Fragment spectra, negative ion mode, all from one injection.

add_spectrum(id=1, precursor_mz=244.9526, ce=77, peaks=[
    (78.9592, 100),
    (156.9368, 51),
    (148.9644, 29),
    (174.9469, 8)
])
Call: Likely inorganic or metal-containing ion. RT 874 s.

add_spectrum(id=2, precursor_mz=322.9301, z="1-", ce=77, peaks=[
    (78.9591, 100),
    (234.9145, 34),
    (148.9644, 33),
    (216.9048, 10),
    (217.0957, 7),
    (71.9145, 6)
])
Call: Candidate ion formulas, none certain: C9H5Cl2N2O5S- (72% of fragment height). RT 876 s.

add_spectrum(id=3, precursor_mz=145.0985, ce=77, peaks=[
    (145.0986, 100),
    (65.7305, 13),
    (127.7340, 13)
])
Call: Ion formula probably C6H13N2O2-. A better scan would help confirm this. RT 903 s.

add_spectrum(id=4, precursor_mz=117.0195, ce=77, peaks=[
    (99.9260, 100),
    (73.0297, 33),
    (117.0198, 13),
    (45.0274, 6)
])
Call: Composition C4H5O4-; not identified further. The spectrum may be mixed. RT 904 s.

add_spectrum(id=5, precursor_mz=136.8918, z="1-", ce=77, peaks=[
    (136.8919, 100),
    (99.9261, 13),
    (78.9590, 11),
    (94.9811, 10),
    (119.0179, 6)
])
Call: Likely inorganic or metal-containing ion. The spectrum may be mixed. RT 950 s.

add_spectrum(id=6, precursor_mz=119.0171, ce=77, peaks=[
    (119.0171, 100, "C4H7O2S- (precursor)"),
    (76.9702, 71, "CHO2S- (loss of C3H6)"),
    (60.9752, 20, "CHOS- (loss of C3H6O)"),
    (59.9675, 14),
    (101.0067, 8, "C4H5OS- (loss of H2O)"),
    (94.9810, 7)
])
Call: Ion formula probably C4H7O2S-. Class: Sulfonyls. RT 952 s.

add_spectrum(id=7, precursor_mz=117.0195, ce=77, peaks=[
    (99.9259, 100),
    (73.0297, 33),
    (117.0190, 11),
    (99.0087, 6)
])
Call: Composition C4H5O4-; not identified further. The spectrum may be mixed. RT 968 s.

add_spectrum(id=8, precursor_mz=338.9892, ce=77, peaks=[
    (78.9591, 100, "O3P-"),
    (96.9698, 84, "H2O4P-"),
    (113.0153, 13),
    (85.9910, 12),
    (66.0793, 11)
])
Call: [M-H]- of C6H14O12P2; a weak lead is Fosfructose, O=P(O)(O)OCC1OC(O)(COP(=O)(O)O)C(O)C1O or something close to it. RT 975 s.
Chance of each structure for C6H14O12P2 [M-H]-: Fosfructose, O=P(O)(O)OCC1OC(O)(COP(=O)(O)O)C(O)C1O: 0.36; Fructose 2,6-bisphosphate, O=P(O)(O)OCC1OC(CO)(OP(=O)(O)O)C(O)C1O: 0.17; Glucose-1,6-diphosphate, O=P(O)(O)OCC1OC(OP(=O)(O)O)C(O)C(O)C1O: 0.13; 1,6-di-O-phosphono-fructose, O=C(COP(=O)(O)O)C(O)C(O)C(O)COP(=O)(O)O: 0.06; Inositol 3,4-bisphosphate, O=P(O)(O)OC1C(O)C(O)C(O)C(O)C1OP(=O)(O)O: 0.06; other: 0.22

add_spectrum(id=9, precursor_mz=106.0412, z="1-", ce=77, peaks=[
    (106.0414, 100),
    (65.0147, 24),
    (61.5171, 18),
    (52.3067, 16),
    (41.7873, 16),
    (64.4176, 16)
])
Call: Composition C5H4N3-; not identified further. A better scan would help confirm this. RT 1088 s.

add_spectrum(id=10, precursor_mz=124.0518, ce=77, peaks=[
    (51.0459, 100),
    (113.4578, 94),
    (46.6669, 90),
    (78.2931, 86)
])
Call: Composition C5H6N3O-; not identified further. A better scan would help confirm this. RT 1117 s.

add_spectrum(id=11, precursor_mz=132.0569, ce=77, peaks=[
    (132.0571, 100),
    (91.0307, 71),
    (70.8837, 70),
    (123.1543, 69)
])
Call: C7H6N3-; most likely C7H7N3 as [M-H]-. No structure assigned. RT 1118 s.

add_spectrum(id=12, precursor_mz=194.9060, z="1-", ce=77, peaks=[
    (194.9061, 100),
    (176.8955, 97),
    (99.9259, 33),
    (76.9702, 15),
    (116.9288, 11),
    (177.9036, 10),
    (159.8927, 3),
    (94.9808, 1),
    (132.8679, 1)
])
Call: Likely inorganic or metal-containing ion. RT 1131 s.

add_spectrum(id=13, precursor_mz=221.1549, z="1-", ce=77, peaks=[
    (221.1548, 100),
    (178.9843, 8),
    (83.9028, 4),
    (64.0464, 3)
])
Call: Ion formula probably C14H21O2-. Possibly formed in the source. RT 1146 s.

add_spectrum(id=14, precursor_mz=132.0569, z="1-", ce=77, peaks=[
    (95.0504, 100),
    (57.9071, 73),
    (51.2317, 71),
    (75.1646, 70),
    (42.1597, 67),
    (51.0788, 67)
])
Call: Composition C7H6N3-; not identified further. A better scan would help confirm this. Much of the strong signal is not assigned to this ion. RT 1180 s.

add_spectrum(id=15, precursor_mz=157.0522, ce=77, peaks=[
    (59.0140, 100),
    (157.0525, 99, "C8H5N4- (precursor)"),
    (130.0416, 95, "C7H4N3- (loss of HCN)"),
    (65.0146, 31, "C3HN2- (loss of C5H4N2)")
])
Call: C8H5N4-; most likely C8H6N4 as [M-H]-. No structure assigned. The spectrum may be mixed. RT 1187 s.
Chance of each structure for C8H6N4 [M-H]-: [3-(cyanoamino)phenyl]cyanamide, N#CNc1cccc(NC#N)c1: 0.06; [2-(cyanoamino)phenyl]cyanamide, N#CNc1ccccc1NC#N: 0.06; quinoxaline-2,3-diimine, N=C1N=c2ccccc2=NC1=N: 0.05; [4-(cyanoamino)phenyl]cyanamide, N#CNc1ccc(NC#N)cc1: 0.04; other: 0.79

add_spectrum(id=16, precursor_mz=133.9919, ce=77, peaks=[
    (80.9654, 100, "HO3S- (loss of C3H3N)"),
    (133.9920, 34, "C3H4NO3S- (precursor)"),
    (79.9575, 16),
    (65.0148, 12),
    (107.0254, 9),
    (107.0368, 8),
    (91.9549, 7),
    (113.9247, 7)
])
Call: [M-H]- of C3H5NO3S, probably 2-cyanoethanesulfonic acid, N#CCCS(=O)(=O)O. Class: Organic sulfonic acids and derivatives. A better scan would help confirm this. The spectrum may be mixed. RT 1192 s.
Chance of each structure for C3H5NO3S [M-H]-: 2-cyanoethanesulfonic acid, N#CCCS(=O)(=O)O: 0.74; other: 0.26

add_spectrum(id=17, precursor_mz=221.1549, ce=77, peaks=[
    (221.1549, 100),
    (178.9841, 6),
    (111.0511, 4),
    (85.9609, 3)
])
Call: Composition C14H21O2-; not identified further. Possibly formed in the source. RT 1192 s.

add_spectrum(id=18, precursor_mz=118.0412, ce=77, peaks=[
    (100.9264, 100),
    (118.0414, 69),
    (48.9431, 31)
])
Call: Composition C6H4N3-; not identified further. A better scan would help confirm this. RT 1196 s.

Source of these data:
Source: Escherichia coli
MS platform: Thermo Orbitrap Exploris 240
Strain: clinical isolate
Dose: 4x MIC
Time: 0 h
Material: bacterial cell pellet
Project: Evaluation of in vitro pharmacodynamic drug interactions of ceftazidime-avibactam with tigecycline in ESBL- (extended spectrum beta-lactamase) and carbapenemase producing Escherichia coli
